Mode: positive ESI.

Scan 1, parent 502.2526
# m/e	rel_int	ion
462.257	156
324.121	239	C14H18N3O6+
290.100	253	C10H16N3O7+
272.088	167	C10H14N3O6+
260.199	255	C12H26N3O3+
243.136	307	C11H19N2O4+
242.156	152	C16H20NO+
229.122	177	C15H17O2+
215.139	256	C10H19N2O3+
214.047	175	C7H8N3O5+
213.088	184	C9H13N2O4+
209.093	540	C10H13N2O3+
201.125	659	C9H17N2O3+
197.129	157	C10H17N2O2+
181.097	348	C9H13N2O2+
173.130	213	C8H17N2O2+
157.062	169	C6H9N2O3+
147.114	571	C6H15N2O2+
143.118	172	C7H15N2O+
136.076	532	C8H10NO+
130.086	288	C6H12NO2+
129.103	286	C6H13N2O+
120.081	182	C8H10N+
110.073	260	C5H8N3+
102.056	137	C4H8NO2+
86.097	1000	C5H12N+
84.081	145	C5H10N+
70.065	231	C4H8N+
-> Ion formula probably C21H36N5O9+. This spectrum alone may not be enough to confirm it. (p = 0.62). Observed at 193 s.

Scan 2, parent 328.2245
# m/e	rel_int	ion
326.178	75
231.172	126	C11H23N2O3+ (C5H7NO lost)
229.154	44	C11H21N2O3+ (C5H9NO lost)
215.140	188	C10H19N2O3+
208.030	52
197.128	119	C10H17N2O2+
185.166	58	C10H21N2O+
183.148	76
182.051	76
173.132	24
170.138	82
169.134	1000	C9H17N2O+
159.091	24
147.114	47	C6H15N2O2+
136.077	177	C8H10NO+
132.102	38
130.088	67
129.102	39
126.093	24
120.082	144	C8H10N+
119.049	31
116.072	35
110.071	58	C5H8N3+
103.054	25
86.097	150	C5H12N+
84.081	51	C5H10N+
72.082	112	C4H10N+
70.066	447	C4H8N+
-> Ion formula probably C16H30N3O4+. (p = 0.79). Observed at 192 s.
Candidates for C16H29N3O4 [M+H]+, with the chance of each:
  CCC(C)C(NC(=O)C1CCCN1C(=O)C(N)C(C)C)C(=O)O (5%)
  Diprotin B, CC(C)CC(NC(=O)C1CCCN1C(=O)C(N)C(C)C)C(=O)O (5%)
  Ile-Pro-Val, CCC(C)C(N)C(=O)N1CCCC1C(=O)NC(C(=O)O)C(C)C (5%)
  not listed (85%)

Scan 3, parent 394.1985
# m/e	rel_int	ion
282.117	59
281.116	201	C13H17N2O5+
263.102	65	C13H15N2O4+
235.108	121	C12H15N2O3+
229.122	98
221.092	129	C11H13N2O3+
201.123	168	C9H17N2O3+
200.071	192	C12H10NO2+
183.151	64	C10H19N2O+
183.114	154	C9H15N2O2+
175.089	95
167.091	143
166.087	408	C9H12NO2+
159.093	62	C10H11N2+
156.076	82	C6H10N3O2+
155.121	85
147.114	87	C6H15N2O2+
136.077	185	C8H10NO+
132.081	56	C9H10N+
131.052	78
130.087	114	C6H12NO2+
130.065	104	C9H8N+
121.084	103
120.082	765	C8H10N+
110.071	194	C5H8N3+
103.056	56	C8H7+
86.097	1000	C5H12N+
70.066	62	C4H8N+
-> Ion C19H28N3O6+, likely [M+H]+ of C19H27N3O6; structure open. (p = 0.96). Observed at 212 s.
Candidates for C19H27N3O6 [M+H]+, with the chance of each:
  Leu-Asp-Phe, CC(C)CC(N)C(=O)NC(CC(=O)O)C(=O)NC(Cc1ccccc1)C(=O)O (30%)
  Ile-Asp-Phe, CCC(C)C(N)C(=O)NC(CC(=O)O)C(=O)NC(Cc1ccccc1)C(=O)O (4%)
  not listed (66%)

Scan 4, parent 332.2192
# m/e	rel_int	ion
330.230	102
330.179	41
234.127	39
219.136	106	C9H19N2O4+
175.121	68
175.083	38
174.134	55
173.129	1000	C8H17N2O2+
159.092	76	C10H11N2+
143.119	36
136.078	65
132.103	80	C6H14NO2+
132.083	53
130.089	37
130.065	53	C9H8N+
129.107	37
128.108	117	C7H14NO+
123.043	45
121.066	51	C8H9O+
120.082	271	C8H10N+
119.049	45	C8H7O+
114.056	42	C5H8NO2+
110.072	88	C5H8N3+
105.045	36
93.069	35
86.096	502	C5H12N+
84.082	54	C5H10N+
70.066	38
-> Ion C15H30N3O5+, likely [M+H]+ of C15H29N3O5; structure open. This scan alone may not settle the call. (p = 0.84). Observed at 204 s.

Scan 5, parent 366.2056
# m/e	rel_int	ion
267.134	526	C13H19N2O4+ (C5H9NO lost)
249.124	102	C13H17N2O3+
221.129	236	C12H17N2O2+
218.152	107	C9H20N3O3+
215.143	121	C15H19O+
201.125	310	C9H17N2O3+
188.072	134	C11H10NO2+
175.122	143	C11H15N2+
173.130	822	C8H17N2O2+
166.087	1000	C9H12NO2+
159.092	405	C10H11N2+
147.114	210	C6H15N2O2+
144.082	97	C10H10N+
138.092	159	C8H12NO+
136.077	542	C8H10NO+
130.088	193	C6H12NO2+
129.103	236	C6H13N2O+
128.108	326	C7H14NO+
120.081	837	C8H10N+
110.071	188	C5H8N3+
102.056	109	C4H8NO2+
91.054	96	C7H7+
86.097	495	C5H12N+
84.082	168	C5H10N+
84.045	117	C4H6NO+
74.061	298	C3H8NO+
72.081	395	C4H10N+
70.066	159	C4H8N+
-> Ion C18H28N3O5+, likely [M+H]+ of C18H27N3O5; structure open. (p = 0.93). Observed at 198 s.
Candidates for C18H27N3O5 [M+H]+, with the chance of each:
  Val-Thr-Phe, CC(C)C(N)C(=O)NC(C(=O)NC(Cc1ccccc1)C(=O)O)C(C)O (11%)
  Thr-Val-Phe, CC(C)C(NC(=O)C(N)C(C)O)C(=O)NC(Cc1ccccc1)C(=O)O (7%)
  not listed (82%)

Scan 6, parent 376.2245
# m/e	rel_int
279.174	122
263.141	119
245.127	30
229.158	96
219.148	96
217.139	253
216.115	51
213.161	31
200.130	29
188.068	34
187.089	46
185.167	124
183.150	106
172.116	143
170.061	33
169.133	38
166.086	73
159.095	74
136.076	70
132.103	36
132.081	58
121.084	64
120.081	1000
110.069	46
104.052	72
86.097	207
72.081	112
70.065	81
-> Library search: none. Formula: undetermined. Small ions: 120.081 C8H10N+, 86.097 C5H12N+, 72.081 C4H10N+, 70.065 C4H8N+. Commonly read as 120.081 (phenylalanine immonium), 86.097 (leucine or isoleucine immonium), though other structures fit. Observed at 227 s.

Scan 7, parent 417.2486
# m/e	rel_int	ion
415.257	69
318.181	84	C17H24N3O3+ (C5H9NO lost)
302.160	89
301.157	344	C17H21N2O3+
286.157	49	C16H20N3O2+
258.163	191
213.138	61
187.088	212	C11H11N2O+
180.103	80	C10H14NO2+
170.059	224
169.077	60	C11H9N2+
160.095	81
159.093	1000	C10H11N2+
145.085	62
144.081	163	C10H10N+
143.118	54	C7H15N2O+
136.077	120	C8H10NO+
132.082	247	C9H10N+
130.064	148	C9H8N+
127.087	631	C6H11N2O+
125.072	47	C6H9N2O+
120.081	178	C8H10N+
110.071	72	C5H8N3+
99.092	101	C5H11N2+
86.097	184	C5H12N+
84.082	59	C5H10N+
72.081	82	C4H10N+
70.065	50	C4H8N+
-> Ion C22H33N4O4+, likely [M+H]+ of C22H32N4O4; structure open. Likely class: Polypeptides. (p = 0.97). Observed at 236 s.
Candidates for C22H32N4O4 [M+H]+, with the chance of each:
  CC(C)CC(NC(=O)C(Cc1c[nH]c2ccccc12)NC(=O)C(N)C(C)C)C(=O)O (8%)
  CCC(C)C(NC(=O)C(Cc1c[nH]c2ccccc12)NC(=O)C(N)C(C)C)C(=O)O (5%)
  not listed (87%)

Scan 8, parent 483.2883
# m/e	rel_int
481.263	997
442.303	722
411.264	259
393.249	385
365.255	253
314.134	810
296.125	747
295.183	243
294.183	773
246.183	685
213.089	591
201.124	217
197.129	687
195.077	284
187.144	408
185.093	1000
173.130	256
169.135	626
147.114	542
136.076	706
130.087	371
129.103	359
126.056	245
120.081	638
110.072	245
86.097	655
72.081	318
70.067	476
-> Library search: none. Formula: undetermined. Small ions: 169.135 C9H17N2O+, 120.081 C8H10N+, 86.097 C5H12N+, 72.081 C4H10N+, 70.067 C4H8N+. Commonly read as 120.081 (phenylalanine immonium), 86.097 (leucine or isoleucine immonium), 70.067 (proline immonium), though other structures fit. Observed at 205 s.

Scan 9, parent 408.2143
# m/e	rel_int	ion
408.213	61	C20H30N3O6+ (precursor)
406.242	59
295.131	82	C14H19N2O5+
278.125	99
277.121	472	C14H17N2O4+
259.111	67
244.139	51
243.135	171	C11H19N2O4+
232.117	88
231.114	472	C13H15N2O2+
230.130	58	C13H16N3O+
215.141	521	C10H19N2O3+
201.125	81	C9H17N2O3+
197.131	101
186.094	84
183.151	50	C10H19N2O+
167.090	88
166.087	666	C9H12NO2+
166.063	66
147.113	82	C6H15N2O2+
136.076	125	C8H10NO+
130.086	154	C6H12NO2+
120.081	818	C8H10N+
110.071	113	C5H8N3+
102.056	271	C4H8NO2+
87.101	51
86.096	1000	C5H12N+
84.045	125	C4H6NO+
-> Ion C20H30N3O6+, likely [M+H]+ of C20H29N3O6; structure open. (p = 0.98). Observed at 215 s.
Candidates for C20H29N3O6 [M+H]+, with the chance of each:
  Ile-Glu-Phe, CCC(C)C(N)C(=O)NC(CCC(=O)O)C(=O)NC(Cc1ccccc1)C(=O)O (17%)
  Leu-Glu-Phe, CC(C)CC(N)C(=O)NC(CCC(=O)O)C(=O)NC(Cc1ccccc1)C(=O)O (13%)
  not listed (70%)

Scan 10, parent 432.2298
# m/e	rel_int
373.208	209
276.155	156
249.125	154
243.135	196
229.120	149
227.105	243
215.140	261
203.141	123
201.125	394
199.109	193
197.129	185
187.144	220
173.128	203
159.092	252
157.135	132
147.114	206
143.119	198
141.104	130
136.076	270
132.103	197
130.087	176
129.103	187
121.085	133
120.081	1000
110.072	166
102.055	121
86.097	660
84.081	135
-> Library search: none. Tentative formulas, best first: C26H30N3O3+ (score 0.39, explains 92%). Small ions: 157.135 C8H17N2O+, 143.119 C7H15N2O+, 141.104 C7H13N2O+, 132.103 C6H14NO2+, 120.081 C8H10N+, 102.055 C4H8NO2+, 86.097 C5H12N+, 84.081 C5H10N+. Commonly read as 120.081 (phenylalanine immonium), 86.097 (leucine or isoleucine immonium), though other structures fit. Observed at 197 s.

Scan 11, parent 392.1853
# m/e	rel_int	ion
263.140	192	C14H19N2O3+
261.092	294	C10H17N2O4S+
215.140	281	C10H19N2O3+
201.124	130	C9H17N2O3+
199.110	209	C9H15N2O3+
197.129	129	C10H17N2O2+
185.096	135	C13H13O+
183.149	741	C10H19N2O+
183.115	128	C9H15N2O2+
181.098	258	C9H13N2O2+
167.083	364	C8H11N2O2+
166.088	129	C9H12NO2+
159.090	141
156.080	141
150.060	405	C5H12NO2S+
147.114	240	C6H15N2O2+
143.119	135	C7H15N2O+
136.077	654	C8H10NO+
130.086	226	C6H12NO2+
129.102	272	C6H13N2O+
120.081	713	C8H10N+
110.072	376	C5H8N3+
104.054	158	C4H10NS+
102.055	204	C4H8NO2+
86.097	1000	C5H12N+
84.081	258	C5H10N+
84.044	273	C4H6NO+
70.066	305	C4H8N+
-> Ion C16H30N3O6S+, likely [M+H]+ of C16H29N3O6S; structure open. This scan alone may not settle the call. (p = 0.90). Observed at 187 s.

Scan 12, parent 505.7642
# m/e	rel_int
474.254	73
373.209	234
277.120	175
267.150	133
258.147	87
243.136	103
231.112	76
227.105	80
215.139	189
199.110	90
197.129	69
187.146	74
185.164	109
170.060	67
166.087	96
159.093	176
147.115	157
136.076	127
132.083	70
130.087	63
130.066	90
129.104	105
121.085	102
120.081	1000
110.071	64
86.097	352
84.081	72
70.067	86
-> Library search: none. Formula: undetermined. Small ions: 130.066 C9H8N+, 129.104 C6H13N2O+, 120.081 C8H10N+, 86.097 C5H12N+, 84.081 C5H10N+, 70.067 C4H8N+. Commonly read as 120.081 (phenylalanine immonium), 86.097 (leucine or isoleucine immonium), though other structures fit. Observed at 221 s.

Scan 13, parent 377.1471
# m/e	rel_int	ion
377.146	329	C17H21N4O6+ (precursor)
246.075	68
245.094	70
244.094	149
243.090	1000	C12H11N4O2+
235.109	93	C12H15N2O3+
221.094	102	C11H13N2O3+
216.079	85
200.130	102
200.075	86
187.107	134	C8H15N2O3+
175.086	86
172.087	168	C10H10N3+
169.097	120	C8H13N2O2+
166.088	304	C9H12NO2+
159.092	135	C10H11N2+
156.076	75	C6H10N3O2+
147.113	86	C6H15N2O2+
141.103	157	C7H13N2O+
136.076	170	C8H10NO+
130.087	120	C6H12NO2+
130.066	72	C9H8N+
129.103	126	C6H13N2O+
120.081	618	C8H10N+
110.071	184	C5H8N3+
86.097	205	C5H12N+
84.081	98	C5H10N+
72.081	187	C4H10N+
-> Likely Riboflavin, Cc1cc2nc3c(=O)[nH]c(=O)nc-3n(CC(O)C(O)C(O)CO)c2cc1C or a close isomer (C17H20N4O6, [M+H]+). (p = 0.81). Observed at 196 s.
Candidates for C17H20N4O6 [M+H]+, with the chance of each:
  Riboflavin, Cc1cc2nc3c(=O)[nH]c(=O)nc-3n(CC(O)C(O)C(O)CO)c2cc1C (40%)
  Cc1cc2nc3[nH]c(=O)n(CC(O)C(O)C(O)CO)c(=O)c3nc2cc1C (9%)
  Cc1cc2nc(-c3nnco3)c(=O)n(CC(O)C(O)C(O)CO)c2cc1C (8%)
  Cc1cccc2c1nc1c(=O)n(C)c(=O)nc-1n2CC(O)C(O)C(O)CO (6%)
  not listed (37%)

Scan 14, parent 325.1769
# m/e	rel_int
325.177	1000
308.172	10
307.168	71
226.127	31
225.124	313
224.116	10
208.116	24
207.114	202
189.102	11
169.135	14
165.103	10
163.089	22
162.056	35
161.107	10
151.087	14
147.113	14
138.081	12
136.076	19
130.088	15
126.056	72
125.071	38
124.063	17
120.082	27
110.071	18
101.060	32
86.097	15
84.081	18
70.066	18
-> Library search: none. Tentative formulas, best first: C16H25N2O5+ (score 0.90, explains 88%). Top candidate: [M+H]+ of C16H24N2O5. Under C16H25N2O5+: fragment formulas: 307.168 C16H23N2O4+, 225.124 C11H17N2O3+, 207.114 C11H15N2O2+, 169.135 C9H17N2O+, 163.089 C9H11N2O+, 162.056 C9H8NO2+, 151.087 C8H11N2O+, 147.113 C6H15N2O2+, 136.076 C8H10NO+, 130.088 C6H12NO2+, 126.056 C6H8NO2+, 125.071 C6H9N2O+, 120.082 C8H10N+, 101.060 C5H9O2+, 86.097 C5H12N+, 84.081 C5H10N+, 70.066 C4H8N+. Losses from the precursor: H2O to 307.168. Observed at 190 s.

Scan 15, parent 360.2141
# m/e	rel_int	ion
261.146	107	C11H21N2O5+ (C5H9NO lost)
244.140	137
243.135	997	C11H19N2O4+
229.118	232	C10H17N2O4+
225.126	87	C11H17N2O3+
215.140	97	C10H19N2O3+
202.126	70
201.124	1000	C9H17N2O3+
198.134	87
197.130	839	C10H17N2O2+
183.113	123	C9H15N2O2+
165.114	69
156.105	78
147.114	73	C6H15N2O2+
143.121	65
136.076	127	C8H10NO+
132.103	720	C6H14NO2+
130.085	80
129.103	117	C6H13N2O+
120.082	249	C8H10N+
116.071	79	C5H10NO2+
110.071	108	C5H8N3+
102.056	576	C4H8NO2+
86.097	564	C5H12N+
84.081	129	C5H10N+
84.045	292	C4H6NO+
72.081	494	C4H10N+
70.066	94	C4H8N+
-> [M+H]+ of C16H29N3O6; a weak lead is Glu-Leu-Val, CC(C)CC(NC(=O)C(N)CCC(=O)O)C(=O)NC(C(=O)O)C(C)C or something close to it. (p = 0.52). Observed at 192 s.
Candidates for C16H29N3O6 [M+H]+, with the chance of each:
  Val-Glu-Leu, CC(C)CC(NC(=O)C(CCC(=O)O)NC(=O)C(N)C(C)C)C(=O)O (11%)
  Glu-Leu-Val, CC(C)CC(NC(=O)C(N)CCC(=O)O)C(=O)NC(C(=O)O)C(C)C (6%)
  Val-Glu-Ile, CCC(C)C(NC(=O)C(CCC(=O)O)NC(=O)C(N)C(C)C)C(=O)O (6%)
  Glu-Val-Leu, CC(C)CC(NC(=O)C(NC(=O)C(N)CCC(=O)O)C(C)C)C(=O)O (4%)
  Glu-Ile-Val, CCC(C)C(NC(=O)C(N)CCC(=O)O)C(=O)NC(C(=O)O)C(C)C (3%)
  not listed (70%)

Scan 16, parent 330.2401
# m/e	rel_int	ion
328.168	27
314.152	25
231.173	205	C11H23N2O3+ (C5H9NO lost)
228.105	24
199.146	115	C10H19N2O2+
185.167	90	C10H21N2O+
183.149	27
173.129	148	C8H17N2O2+
172.153	72
171.150	984	C9H19N2O+
159.090	46
147.110	21
143.119	26
136.077	54	C8H10NO+
132.102	112	C6H14NO2+
132.085	25
130.084	41
129.103	33
128.107	22
120.081	140	C8H10N+
110.073	128	C5H8N3+
87.099	23
86.097	221	C5H12N+
84.081	61	C5H10N+
84.045	21
73.085	31
72.081	1000	C4H10N+
70.065	38
-> Ion C16H32N3O4+, likely [M+H]+ of C16H31N3O4; structure open. (p = 0.95). Observed at 198 s.
Candidates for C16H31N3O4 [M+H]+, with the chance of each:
  Val-Val-Leu, CC(C)CC(NC(=O)C(NC(=O)C(N)C(C)C)C(C)C)C(=O)O (29%)
  Val-Val-Ile, CCC(C)C(NC(=O)C(NC(=O)C(N)C(C)C)C(C)C)C(=O)O (18%)
  not listed (53%)

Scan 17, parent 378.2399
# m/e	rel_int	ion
376.220	34
279.173	137	C15H23N2O3+ (C5H9NO lost)
263.141	42	C14H19N2O3+
229.155	55	C11H21N2O3+
219.151	106	C13H19N2O+
217.136	92
201.127	33
188.092	35
186.172	31
185.167	230	C10H21N2O+
183.151	33
183.118	29
180.103	33
172.116	57
169.130	23
166.086	112	C9H12NO2+
159.091	86	C10H11N2+
136.078	41
132.102	29
132.083	37
130.085	24
124.078	24
121.084	87
120.081	1000	C8H10N+
86.097	432	C5H12N+
84.082	54	C5H10N+
72.081	116	C4H10N+
70.067	95
-> [M+H]+ of C20H31N3O4; a weak lead is Val-Ile-Phe, CCC(C)C(NC(=O)C(N)C(C)C)C(=O)NC(Cc1ccccc1)C(=O)O or something close to it. Likely class: Polypeptides. (p = 0.52). Observed at 228 s.
Candidates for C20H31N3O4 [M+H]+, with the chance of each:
  Val-Leu-Phe, CC(C)CC(NC(=O)C(N)C(C)C)C(=O)NC(Cc1ccccc1)C(=O)O (19%)
  Val-Ile-Phe, CCC(C)C(NC(=O)C(N)C(C)C)C(=O)NC(Cc1ccccc1)C(=O)O (8%)
  not listed (73%)

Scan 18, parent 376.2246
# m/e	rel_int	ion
376.227	70	C20H30N3O4+ (precursor)
279.171	108	C15H23N2O3+ (C5H7NO lost)
265.157	101	C14H21N2O3+
263.141	55	C14H19N2O3+
229.155	105	C11H21N2O3+
218.140	52
217.138	288
213.162	58	C11H21N2O2+
188.071	69	C11H10NO2+
186.173	66
185.166	511	C10H21N2O+
183.151	171	C10H19N2O+
172.116	315
169.132	147
166.088	66	C9H12NO2+
159.094	96
136.076	58	C8H10NO+
132.082	56	C9H10N+
130.066	62	C9H8N+
129.103	80	C6H13N2O+
120.081	684	C8H10N+
110.070	118
107.050	58	C7H7O+
104.052	53
86.097	1000	C5H12N+
84.082	115	C5H10N+
72.081	161	C4H10N+
70.065	153	C4H8N+
-> Ion formula probably C20H30N3O4+. This ion alone may not settle the call. (p = 0.56). Observed at 222 s.

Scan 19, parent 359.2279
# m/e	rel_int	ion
245.075	215
243.135	133	C11H19N2O4+
242.150	246	C11H20N3O3+
230.122	132
229.121	420
228.137	595
225.124	132	C11H17N2O3+
215.139	291	C10H19N2O3+
201.125	142	C9H17N2O3+
197.129	395	C10H17N2O2+
183.151	172	C10H19N2O+
183.115	596	C9H15N2O2+
166.088	190	C9H12NO2+
147.114	317	C6H15N2O2+
136.077	190	C8H10NO+
131.119	231	C6H15N2O+
130.087	342	C6H12NO2+
129.102	263	C6H13N2O+
120.082	473	C8H10N+
118.087	156	C5H12NO2+
116.071	242	C5H10NO2+
110.072	316	C5H8N3+
102.055	148	C4H8NO2+
86.097	1000	C5H12N+
84.081	322	C5H10N+
84.045	274	C4H6NO+
72.081	254	C4H10N+
70.067	180
-> Ion C16H31N4O5+, likely [M+H]+ of C16H30N4O5; structure open. This scan alone may not settle the call. (p = 0.84). Observed at 186 s.
Candidates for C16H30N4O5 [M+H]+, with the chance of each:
  Ile-Gln-Val, CCC(C)C(N)C(=O)NC(CCC(N)=O)C(=O)NC(C(=O)O)C(C)C (15%)
  Leu-Gln-Val, CC(C)CC(N)C(=O)NC(CCC(N)=O)C(=O)NC(C(=O)O)C(C)C (7%)
  not listed (78%)

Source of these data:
Source: Mus musculus
Acquired on: maXis
Study design: Mouse samples analysed by C18 reversed-phase LC-MS/MS in 96-well plate format as part of a SEED project.
Preparation in this study: C18 reversed-phase UHPLC on a Bruker maXis Impact, positive polarity LC-MS/MS.
Method: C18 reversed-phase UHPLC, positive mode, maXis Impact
Study: SEED - select analysis files
Accession: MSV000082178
